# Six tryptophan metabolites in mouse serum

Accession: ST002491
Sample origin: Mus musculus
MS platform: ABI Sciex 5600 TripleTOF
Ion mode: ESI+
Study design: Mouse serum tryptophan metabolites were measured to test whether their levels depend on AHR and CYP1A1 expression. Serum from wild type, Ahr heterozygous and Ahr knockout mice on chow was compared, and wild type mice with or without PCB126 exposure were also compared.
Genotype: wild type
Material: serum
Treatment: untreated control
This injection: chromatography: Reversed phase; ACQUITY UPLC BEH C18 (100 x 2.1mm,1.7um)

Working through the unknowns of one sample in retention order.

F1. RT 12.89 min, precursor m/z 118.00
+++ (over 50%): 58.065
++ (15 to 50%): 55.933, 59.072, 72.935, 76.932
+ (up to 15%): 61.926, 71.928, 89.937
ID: Reads as inorganic or metal-containing ion. A better scan would help confirm this. Estimated probability 0.78.

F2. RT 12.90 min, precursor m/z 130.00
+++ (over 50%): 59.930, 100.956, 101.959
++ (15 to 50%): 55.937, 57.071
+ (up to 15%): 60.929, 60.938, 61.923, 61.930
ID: Reads as inorganic or metal-containing ion. Estimated probability 0.80.

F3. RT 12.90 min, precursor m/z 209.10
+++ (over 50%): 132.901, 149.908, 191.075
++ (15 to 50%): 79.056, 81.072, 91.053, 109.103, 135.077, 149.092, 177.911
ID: Reads as inorganic or metal-containing ion. A better scan would help confirm this. Estimated probability 0.78.

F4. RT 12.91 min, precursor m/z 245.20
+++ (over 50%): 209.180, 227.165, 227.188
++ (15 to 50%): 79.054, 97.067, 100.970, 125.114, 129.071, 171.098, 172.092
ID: Reads as inorganic or metal-containing ion. A better scan would help confirm this. Estimated probability 0.78.

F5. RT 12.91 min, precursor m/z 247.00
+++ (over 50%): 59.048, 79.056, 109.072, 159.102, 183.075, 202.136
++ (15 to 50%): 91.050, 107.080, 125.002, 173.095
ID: No confident formula. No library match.

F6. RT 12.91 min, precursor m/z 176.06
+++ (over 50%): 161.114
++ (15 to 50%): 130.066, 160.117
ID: Reads as inorganic or metal-containing ion. A better scan would help confirm this. Estimated probability 0.78.

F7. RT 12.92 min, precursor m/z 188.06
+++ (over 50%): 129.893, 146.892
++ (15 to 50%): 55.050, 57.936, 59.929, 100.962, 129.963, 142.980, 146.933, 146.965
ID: Reads as inorganic or metal-containing ion. A better scan would help confirm this. Estimated probability 0.78.

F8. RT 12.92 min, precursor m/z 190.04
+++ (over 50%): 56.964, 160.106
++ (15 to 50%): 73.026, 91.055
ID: Reads as inorganic or metal-containing ion. A better scan would help confirm this. Estimated probability 0.78.

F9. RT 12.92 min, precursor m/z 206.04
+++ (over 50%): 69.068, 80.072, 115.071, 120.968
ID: Reads as siloxane background ion. A better scan would help confirm this. Estimated probability 0.93.

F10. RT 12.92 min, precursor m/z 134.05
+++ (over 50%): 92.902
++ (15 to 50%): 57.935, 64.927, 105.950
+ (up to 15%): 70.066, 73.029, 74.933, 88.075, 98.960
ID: Reads as inorganic or metal-containing ion. Estimated probability 0.80.

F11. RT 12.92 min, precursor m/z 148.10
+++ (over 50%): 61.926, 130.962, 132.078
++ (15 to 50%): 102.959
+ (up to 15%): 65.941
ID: Reads as inorganic or metal-containing ion. A better scan would help confirm this. Estimated probability 0.78.

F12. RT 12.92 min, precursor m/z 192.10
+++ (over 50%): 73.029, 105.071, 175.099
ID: Reads as inorganic or metal-containing ion. A better scan would help confirm this. Estimated probability 0.78.

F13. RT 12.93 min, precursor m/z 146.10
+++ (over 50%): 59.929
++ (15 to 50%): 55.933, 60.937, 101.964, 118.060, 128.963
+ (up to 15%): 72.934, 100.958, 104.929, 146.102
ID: Reads as inorganic or metal-containing ion. Estimated probability 0.80.

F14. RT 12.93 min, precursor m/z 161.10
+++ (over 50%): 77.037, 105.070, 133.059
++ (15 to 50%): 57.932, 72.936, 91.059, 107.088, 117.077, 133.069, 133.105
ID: No confident formula. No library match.

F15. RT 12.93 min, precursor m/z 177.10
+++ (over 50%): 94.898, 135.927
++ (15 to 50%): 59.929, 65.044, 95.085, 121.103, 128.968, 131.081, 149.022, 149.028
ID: No confident formula. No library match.

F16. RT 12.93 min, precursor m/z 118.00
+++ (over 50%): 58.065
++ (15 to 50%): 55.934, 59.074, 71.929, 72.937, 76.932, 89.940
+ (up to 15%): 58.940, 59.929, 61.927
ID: Reads as inorganic or metal-containing ion. Estimated probability 0.80.

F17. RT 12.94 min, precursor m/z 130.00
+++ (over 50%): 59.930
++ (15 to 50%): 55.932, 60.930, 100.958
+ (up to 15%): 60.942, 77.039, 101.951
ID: Reads as inorganic or metal-containing ion. Estimated probability 0.80.

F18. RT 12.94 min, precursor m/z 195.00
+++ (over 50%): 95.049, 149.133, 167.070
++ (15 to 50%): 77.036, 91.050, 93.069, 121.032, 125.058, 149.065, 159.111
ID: No confident formula. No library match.

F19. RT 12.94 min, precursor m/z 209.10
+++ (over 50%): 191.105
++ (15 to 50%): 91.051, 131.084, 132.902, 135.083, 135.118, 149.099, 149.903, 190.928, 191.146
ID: Reads as inorganic or metal-containing ion. A better scan would help confirm this. Estimated probability 0.78.

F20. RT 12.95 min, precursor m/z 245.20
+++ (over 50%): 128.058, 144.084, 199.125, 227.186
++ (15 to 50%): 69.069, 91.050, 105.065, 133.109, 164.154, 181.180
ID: Reads as inorganic or metal-containing ion. A better scan would help confirm this. Estimated probability 0.78.

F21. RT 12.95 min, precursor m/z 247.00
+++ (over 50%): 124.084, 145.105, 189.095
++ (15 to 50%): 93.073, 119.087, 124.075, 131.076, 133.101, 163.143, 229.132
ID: No confident formula. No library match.

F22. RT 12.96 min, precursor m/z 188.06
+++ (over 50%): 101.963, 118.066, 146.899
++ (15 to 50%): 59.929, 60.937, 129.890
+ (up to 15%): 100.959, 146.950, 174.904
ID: Reads as inorganic or metal-containing ion. Estimated probability 0.80.

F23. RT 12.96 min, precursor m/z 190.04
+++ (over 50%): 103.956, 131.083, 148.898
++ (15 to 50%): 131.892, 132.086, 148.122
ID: Reads as inorganic or metal-containing ion. A better scan would help confirm this. Estimated probability 0.78.

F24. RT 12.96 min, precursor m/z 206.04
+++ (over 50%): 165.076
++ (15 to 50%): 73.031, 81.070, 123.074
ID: Reads as siloxane background ion. A better scan would help confirm this. Estimated probability 0.93.

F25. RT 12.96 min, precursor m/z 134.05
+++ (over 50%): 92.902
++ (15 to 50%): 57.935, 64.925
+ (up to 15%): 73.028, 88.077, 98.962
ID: Reads as inorganic or metal-containing ion. Estimated probability 0.80.

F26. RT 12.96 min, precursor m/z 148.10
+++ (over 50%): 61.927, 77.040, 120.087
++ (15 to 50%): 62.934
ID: Reads as inorganic or metal-containing ion. A better scan would help confirm this. Estimated probability 0.78.

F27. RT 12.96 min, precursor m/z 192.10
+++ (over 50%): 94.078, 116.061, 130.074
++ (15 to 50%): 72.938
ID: Reads as inorganic or metal-containing ion. A better scan would help confirm this. Estimated probability 0.78.

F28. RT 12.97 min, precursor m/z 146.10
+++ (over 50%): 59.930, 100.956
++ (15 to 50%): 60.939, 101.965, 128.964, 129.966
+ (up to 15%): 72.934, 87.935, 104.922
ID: Reads as inorganic or metal-containing ion. Estimated probability 0.80.

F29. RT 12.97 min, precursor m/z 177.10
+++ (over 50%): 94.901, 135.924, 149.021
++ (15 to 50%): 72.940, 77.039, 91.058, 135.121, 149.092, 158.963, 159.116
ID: No confident formula. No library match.

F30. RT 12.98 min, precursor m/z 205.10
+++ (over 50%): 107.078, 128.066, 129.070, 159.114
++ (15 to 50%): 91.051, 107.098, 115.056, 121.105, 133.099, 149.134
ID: No confident formula. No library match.
